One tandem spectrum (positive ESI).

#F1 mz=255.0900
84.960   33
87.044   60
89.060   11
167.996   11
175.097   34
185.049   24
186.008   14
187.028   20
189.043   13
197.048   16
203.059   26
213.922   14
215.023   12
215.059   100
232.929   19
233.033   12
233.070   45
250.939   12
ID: Losses from the precursor: C5H8 to 187.028. By mass alone: 89.060 C4H9O2+, 87.044 C4H7O2+. RT = 46 s

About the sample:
Source: Homo sapiens
Acquired on: Q Exactive
Time: day 1
Extract: ethanol-water (9:1)
Material: arm skin swab
Method: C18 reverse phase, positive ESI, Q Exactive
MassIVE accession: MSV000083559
